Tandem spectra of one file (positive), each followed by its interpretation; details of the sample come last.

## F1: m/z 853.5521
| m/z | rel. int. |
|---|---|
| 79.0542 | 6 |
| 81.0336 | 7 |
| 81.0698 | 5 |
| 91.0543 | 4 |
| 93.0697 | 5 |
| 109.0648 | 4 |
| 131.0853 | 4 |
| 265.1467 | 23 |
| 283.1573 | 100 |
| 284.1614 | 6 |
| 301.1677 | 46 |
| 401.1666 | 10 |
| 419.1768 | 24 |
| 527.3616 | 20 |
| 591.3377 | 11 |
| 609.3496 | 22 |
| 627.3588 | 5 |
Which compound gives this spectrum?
Small ions: 81.0698 C6H9+, 81.0336 C5H5O+, 79.0542 C6H7+. No formula scored well. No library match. Elutes at 5.6 min.

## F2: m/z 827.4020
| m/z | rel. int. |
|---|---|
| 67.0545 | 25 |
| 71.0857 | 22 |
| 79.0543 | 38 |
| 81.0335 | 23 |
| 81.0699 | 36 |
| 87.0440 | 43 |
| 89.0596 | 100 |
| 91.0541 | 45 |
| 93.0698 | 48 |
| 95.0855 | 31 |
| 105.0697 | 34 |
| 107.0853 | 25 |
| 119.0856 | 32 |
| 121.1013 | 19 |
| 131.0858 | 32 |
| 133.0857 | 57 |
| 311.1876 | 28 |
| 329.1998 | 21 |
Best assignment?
Small ions: 131.0858 C10H11+, 121.1013 C9H13+, 119.0856 C9H11+, 107.0853 C8H11+, 105.0697 C8H9+, 95.0855 C7H11+, 93.0698 C7H9+, 91.0541 C7H7+, 89.0596 C4H9O2+, 87.0440 C4H7O2+, 81.0699 C6H9+, 81.0335 C5H5O+, 79.0543 C6H7+, 71.0857 C5H11+, 67.0545 C5H7+. Commonly read as 91.0541 (benzyl or tropylium), 89.0596 (polyethylene glycol unit), though other structures fit. No formula scored well. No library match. Elutes at 6.2 min.

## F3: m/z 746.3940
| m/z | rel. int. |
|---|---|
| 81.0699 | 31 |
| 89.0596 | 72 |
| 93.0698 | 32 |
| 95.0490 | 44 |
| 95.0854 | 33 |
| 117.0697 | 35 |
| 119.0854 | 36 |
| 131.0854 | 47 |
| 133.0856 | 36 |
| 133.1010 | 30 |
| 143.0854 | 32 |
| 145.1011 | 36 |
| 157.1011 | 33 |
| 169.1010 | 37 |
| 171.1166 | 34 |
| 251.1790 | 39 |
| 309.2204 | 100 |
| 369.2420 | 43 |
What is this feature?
Tentative formulas, best first: C36H60NO15+, score 0.56. The first would be C36H56O15 as [M+NH4]+. Under C36H60NO15+: assigned ions: 369.2420 C24H33O3+, 309.2204 C22H29O+, 251.1790 C19H23+, 171.1166 C13H15+, 169.1010 C13H13+, 157.1011 C12H13+, 145.1011 C11H13+, 143.0854 C11H11+, 131.0854 C10H11+, 119.0854 C9H11+, 117.0697 C9H9+, 95.0854 C7H11+, 95.0490 C6H7O+, 93.0698 C7H9+, 89.0596 C4H9O2+, 81.0699 C6H9+. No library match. Elutes at 6.0 min.

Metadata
Organism or sample type: Homo sapiens
Mass spectrometer: Q Exactive
Study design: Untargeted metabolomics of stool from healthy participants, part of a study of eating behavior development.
Clinical group: healthy
Extract: ethanol-water (9:1)
Material: stool
Method: C18 RP-UHPLC, Q Exactive, positive mode
Title: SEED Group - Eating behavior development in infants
Tags: Metabolomics
MassIVE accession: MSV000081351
